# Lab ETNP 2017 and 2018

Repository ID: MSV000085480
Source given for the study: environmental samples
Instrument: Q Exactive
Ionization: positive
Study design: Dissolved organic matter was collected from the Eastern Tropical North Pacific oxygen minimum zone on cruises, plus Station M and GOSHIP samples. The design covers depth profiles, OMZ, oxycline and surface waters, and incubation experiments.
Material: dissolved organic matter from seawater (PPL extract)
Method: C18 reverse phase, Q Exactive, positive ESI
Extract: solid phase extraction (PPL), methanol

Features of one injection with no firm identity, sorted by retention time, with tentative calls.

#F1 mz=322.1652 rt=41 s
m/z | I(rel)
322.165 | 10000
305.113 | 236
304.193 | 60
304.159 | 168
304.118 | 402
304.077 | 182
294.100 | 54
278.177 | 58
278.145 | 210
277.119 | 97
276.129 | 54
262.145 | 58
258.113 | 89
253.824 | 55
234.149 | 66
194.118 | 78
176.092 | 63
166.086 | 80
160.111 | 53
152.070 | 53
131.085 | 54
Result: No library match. No confident formula. Neutral losses: C6H10O5 to 160.111. Low-mass fragments fit 160.111 C11H14N+, 131.085 C10H11+.

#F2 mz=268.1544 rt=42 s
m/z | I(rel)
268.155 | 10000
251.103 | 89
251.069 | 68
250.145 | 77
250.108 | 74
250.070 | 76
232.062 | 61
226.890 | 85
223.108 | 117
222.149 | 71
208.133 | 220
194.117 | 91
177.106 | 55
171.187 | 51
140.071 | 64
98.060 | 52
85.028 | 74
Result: Ion formula C14H22NO4+; adduct and structure open.

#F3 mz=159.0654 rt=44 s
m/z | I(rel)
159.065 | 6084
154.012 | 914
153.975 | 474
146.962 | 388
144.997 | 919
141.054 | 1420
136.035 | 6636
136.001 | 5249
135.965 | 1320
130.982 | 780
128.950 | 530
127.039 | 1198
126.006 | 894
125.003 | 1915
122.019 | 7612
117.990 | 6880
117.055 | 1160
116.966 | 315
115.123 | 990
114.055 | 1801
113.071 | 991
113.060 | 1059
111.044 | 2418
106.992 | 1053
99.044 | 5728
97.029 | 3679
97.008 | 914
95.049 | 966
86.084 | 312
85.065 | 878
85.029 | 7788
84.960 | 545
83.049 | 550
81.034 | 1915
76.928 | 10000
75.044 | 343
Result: Best ion formula, uncertain: C7H11O4+. Possibly formed in the source. Some main peaks are unassigned, so the spectrum may be mixed.

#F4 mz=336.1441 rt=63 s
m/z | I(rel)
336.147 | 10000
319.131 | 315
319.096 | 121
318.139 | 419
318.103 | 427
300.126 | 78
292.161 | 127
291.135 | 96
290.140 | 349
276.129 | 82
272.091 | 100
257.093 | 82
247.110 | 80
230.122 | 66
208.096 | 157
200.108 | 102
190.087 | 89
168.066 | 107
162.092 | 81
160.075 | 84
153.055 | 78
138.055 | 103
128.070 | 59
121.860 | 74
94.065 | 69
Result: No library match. No confident formula. Neutral losses: C6H10O4 to 190.087. Low-mass fragments fit 94.065 C6H8N+.

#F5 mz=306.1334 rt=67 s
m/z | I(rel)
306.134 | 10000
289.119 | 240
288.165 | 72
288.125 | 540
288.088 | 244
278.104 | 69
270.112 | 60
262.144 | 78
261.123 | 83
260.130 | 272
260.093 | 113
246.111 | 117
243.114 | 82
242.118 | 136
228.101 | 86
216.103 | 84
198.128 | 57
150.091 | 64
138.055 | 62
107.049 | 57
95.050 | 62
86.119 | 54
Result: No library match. No confident formula. Neutral losses: 2 H2O to 270.112, CO2 to 262.144, CH2O2 + H2O to 242.118. Low-mass fragments fit 107.049 C7H7O+, 95.050 C6H7O+.

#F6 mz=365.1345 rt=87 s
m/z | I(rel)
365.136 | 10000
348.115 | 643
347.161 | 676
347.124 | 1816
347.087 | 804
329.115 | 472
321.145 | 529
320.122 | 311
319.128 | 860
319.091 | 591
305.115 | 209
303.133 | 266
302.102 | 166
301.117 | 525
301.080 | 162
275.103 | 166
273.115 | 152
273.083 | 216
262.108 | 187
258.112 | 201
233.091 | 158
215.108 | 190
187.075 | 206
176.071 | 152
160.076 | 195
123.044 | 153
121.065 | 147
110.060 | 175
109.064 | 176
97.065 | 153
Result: Best ion formula, uncertain: C17H21N2O7+.
Annotated peaks: 97.065 C6H9O+; 109.064 C7H9O+; 110.060 C6H8NO+; 121.065 C8H9O+; 123.044 C7H7O2+; 160.076 C10H10NO+; 176.071 C10H10NO2+; 187.075 C12H11O2+; 233.091 C12H13N2O3+; 258.112 C15H16NO3+; 262.108 C14H16NO4+; 275.103 C14H15N2O4+ (loss of C3H6O3); 301.117 C16H17N2O4+ (loss of CH2O2 + H2O); 302.102 C16H16NO5+ (loss of CH5NO2); 303.133 C16H19N2O4+ (loss of CH2O3); 305.115 C15H17N2O5+ (loss of C2H4O2); 319.128 C16H19N2O5+ (loss of CH2O2); 321.145 C16H21N2O5+ (loss of CO2); 329.115 C17H17N2O5+ (loss of 2 H2O); 347.124 C17H19N2O6+ (loss of H2O); 365.136 precursor

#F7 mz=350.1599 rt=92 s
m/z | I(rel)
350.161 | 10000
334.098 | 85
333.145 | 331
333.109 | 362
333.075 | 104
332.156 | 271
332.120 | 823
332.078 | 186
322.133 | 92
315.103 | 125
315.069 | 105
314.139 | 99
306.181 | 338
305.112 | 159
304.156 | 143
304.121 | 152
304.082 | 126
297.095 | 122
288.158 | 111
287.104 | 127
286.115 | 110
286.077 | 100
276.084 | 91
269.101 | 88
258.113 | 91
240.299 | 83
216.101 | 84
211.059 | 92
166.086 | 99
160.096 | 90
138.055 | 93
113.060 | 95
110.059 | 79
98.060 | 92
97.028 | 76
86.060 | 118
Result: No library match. No confident formula. Neutral losses: 2 H2O to 314.139, CH2O2 to 304.156. Low-mass fragments fit 138.055 C7H8NO2+, 113.060 C6H9O2+, 86.060 C4H8NO+.

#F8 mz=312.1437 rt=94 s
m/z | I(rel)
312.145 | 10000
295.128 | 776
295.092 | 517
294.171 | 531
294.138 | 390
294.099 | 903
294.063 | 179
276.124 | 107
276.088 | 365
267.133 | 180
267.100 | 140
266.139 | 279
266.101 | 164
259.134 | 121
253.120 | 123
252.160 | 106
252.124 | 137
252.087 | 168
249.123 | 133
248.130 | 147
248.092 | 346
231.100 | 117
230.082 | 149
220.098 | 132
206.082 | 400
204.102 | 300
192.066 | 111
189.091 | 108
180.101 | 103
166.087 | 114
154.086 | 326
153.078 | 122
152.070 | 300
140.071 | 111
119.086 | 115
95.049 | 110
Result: Ion C15H22NO6+, likely [M+H]+ of C15H21NO6; structure open.

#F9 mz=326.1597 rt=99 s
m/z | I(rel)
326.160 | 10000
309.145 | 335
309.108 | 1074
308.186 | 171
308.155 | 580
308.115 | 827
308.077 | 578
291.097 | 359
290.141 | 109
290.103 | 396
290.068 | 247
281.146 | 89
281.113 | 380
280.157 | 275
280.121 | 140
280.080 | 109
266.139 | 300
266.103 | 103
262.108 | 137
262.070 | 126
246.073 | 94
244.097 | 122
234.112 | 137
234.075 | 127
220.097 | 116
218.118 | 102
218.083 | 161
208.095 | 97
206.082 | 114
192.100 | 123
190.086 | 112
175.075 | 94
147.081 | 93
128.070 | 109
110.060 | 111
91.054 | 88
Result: Best ion formula, uncertain: C16H24NO6+. The call may need more than this one scan.

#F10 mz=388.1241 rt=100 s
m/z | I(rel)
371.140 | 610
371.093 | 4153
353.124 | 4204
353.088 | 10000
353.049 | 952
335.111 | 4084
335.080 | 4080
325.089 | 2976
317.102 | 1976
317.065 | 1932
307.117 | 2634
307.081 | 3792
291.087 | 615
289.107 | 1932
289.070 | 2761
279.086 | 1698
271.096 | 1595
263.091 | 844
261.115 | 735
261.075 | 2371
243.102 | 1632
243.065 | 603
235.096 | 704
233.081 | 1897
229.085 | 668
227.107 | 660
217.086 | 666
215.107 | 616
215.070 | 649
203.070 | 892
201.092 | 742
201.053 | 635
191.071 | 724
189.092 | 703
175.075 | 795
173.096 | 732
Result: Ion C16H22NO10+, likely [M+NH4]+ of C16H18O10; structure open.

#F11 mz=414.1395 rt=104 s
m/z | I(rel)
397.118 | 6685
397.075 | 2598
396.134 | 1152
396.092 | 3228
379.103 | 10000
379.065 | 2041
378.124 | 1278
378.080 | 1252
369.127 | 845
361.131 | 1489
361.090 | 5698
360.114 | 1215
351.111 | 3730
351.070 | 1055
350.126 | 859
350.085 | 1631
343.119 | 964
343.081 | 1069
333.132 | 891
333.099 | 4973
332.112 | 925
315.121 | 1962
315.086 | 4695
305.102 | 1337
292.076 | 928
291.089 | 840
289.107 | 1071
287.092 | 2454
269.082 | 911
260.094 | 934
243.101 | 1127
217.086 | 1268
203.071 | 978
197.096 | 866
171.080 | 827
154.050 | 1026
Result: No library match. No confident formula. Neutral losses: H2O + NH3 to 379.103. Low-mass fragments fit 154.050 C7H8NO3+.

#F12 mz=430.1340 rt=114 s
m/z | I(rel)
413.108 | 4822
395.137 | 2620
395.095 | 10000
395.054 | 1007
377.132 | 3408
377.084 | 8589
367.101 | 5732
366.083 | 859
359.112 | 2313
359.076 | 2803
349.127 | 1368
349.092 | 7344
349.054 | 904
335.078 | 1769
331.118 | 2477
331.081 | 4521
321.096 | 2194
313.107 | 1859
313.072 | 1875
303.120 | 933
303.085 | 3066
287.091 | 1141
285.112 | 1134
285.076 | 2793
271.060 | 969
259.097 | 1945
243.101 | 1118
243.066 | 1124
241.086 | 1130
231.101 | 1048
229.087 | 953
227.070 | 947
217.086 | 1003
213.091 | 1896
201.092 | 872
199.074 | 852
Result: Ion formula C18H24NO11+; adduct and structure open.
Annotated peaks: 199.074 C13H11O2+; 201.092 C13H13O2+; 213.091 C14H13O2+; 217.086 C13H13O3+; 227.070 C14H11O3+; 229.087 C14H13O3+; 231.101 C14H15O3+; 241.086 C15H13O3+; 243.101 C15H15O3+; 259.097 C15H15O4+; 271.060 C15H11O5+; 285.076 C16H13O5+; 285.112 C17H17O4+; 287.091 C16H15O5+; 303.085 C16H15O6+; 313.072 C17H13O6+; 321.096 C16H17O7+; 331.081 C17H15O7+ (loss of CH9NO4); 335.078 C16H15O8+ (loss of C2H9NO3); 349.054 C16H13O9+ (loss of C2H11NO2); 349.092 C17H17O8+ (loss of CH7NO3); 359.076 C18H15O8+ (loss of H9NO3); 366.083 C16H16NO9+ (loss of C2H8O2); 367.101 C17H19O9+ (loss of CH5NO2); 377.132 C15H23NO10+•; 413.108 C18H21O11+ (loss of NH3)

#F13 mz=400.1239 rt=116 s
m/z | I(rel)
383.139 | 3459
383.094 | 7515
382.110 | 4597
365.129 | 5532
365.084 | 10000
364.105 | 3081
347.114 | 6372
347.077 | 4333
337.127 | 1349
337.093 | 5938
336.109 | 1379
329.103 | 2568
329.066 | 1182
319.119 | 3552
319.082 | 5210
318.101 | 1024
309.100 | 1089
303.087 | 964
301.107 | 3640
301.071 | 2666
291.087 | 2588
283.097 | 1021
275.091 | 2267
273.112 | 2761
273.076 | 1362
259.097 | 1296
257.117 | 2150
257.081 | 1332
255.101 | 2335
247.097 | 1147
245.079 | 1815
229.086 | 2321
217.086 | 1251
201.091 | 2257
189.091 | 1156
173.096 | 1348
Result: Best ion formula, uncertain: C17H22NO10+.

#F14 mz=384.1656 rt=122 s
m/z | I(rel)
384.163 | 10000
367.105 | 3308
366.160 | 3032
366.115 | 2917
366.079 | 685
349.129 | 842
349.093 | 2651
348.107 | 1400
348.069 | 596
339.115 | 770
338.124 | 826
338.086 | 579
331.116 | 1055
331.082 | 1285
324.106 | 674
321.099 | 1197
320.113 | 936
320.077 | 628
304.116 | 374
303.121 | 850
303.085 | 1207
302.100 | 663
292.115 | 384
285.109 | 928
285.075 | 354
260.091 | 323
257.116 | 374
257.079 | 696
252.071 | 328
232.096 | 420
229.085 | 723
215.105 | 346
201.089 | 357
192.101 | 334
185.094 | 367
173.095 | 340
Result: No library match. No confident formula. Neutral losses: H2O + NH3 to 349.129, C2H6O to 338.124.

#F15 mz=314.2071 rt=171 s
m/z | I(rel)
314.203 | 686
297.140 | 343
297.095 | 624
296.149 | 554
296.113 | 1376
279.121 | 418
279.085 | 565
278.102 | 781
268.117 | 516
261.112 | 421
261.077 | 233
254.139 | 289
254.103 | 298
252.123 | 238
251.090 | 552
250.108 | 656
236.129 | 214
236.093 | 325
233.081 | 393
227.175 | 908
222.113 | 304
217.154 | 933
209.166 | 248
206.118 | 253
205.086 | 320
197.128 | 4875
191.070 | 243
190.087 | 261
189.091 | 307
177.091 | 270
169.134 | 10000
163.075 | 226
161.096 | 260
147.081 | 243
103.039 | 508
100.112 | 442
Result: Ion C15H28N3O4+, likely [M+H]+ of C15H27N3O4; structure open.
Candidates for C15H27N3O4 [M+H]+, with the chance of each: Pro-Val-Val, CC(C)C(NC(=O)C(NC(=O)C1CCCN1)C(C)C)C(=O)O: 32%; CCC(NC(=O)C(NC(=O)C1CCCN1)C(C)C)C(=O)OC (in silico): 3%; not listed: 65%
Annotated peaks: 100.112 C6H14N+; 103.039 C4H7O3+; 169.134 C9H17N2O+; 197.128 C10H17N2O2+; 217.154 C10H21N2O3+ (loss of C5H7NO); 227.175 C12H23N2O2+ (loss of C3H5NO2)

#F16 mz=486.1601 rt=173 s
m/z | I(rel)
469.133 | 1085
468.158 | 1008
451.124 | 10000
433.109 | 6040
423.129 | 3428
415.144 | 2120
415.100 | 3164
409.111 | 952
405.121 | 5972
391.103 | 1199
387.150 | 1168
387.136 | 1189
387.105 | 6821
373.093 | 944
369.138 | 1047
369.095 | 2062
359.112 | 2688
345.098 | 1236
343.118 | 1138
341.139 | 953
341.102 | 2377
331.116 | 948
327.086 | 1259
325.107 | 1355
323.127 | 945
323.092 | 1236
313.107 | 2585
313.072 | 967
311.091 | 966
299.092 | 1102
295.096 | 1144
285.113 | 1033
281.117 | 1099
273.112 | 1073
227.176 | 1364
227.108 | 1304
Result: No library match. No confident formula. Neutral losses: NH3 to 469.133, H2O + NH3 to 451.124.
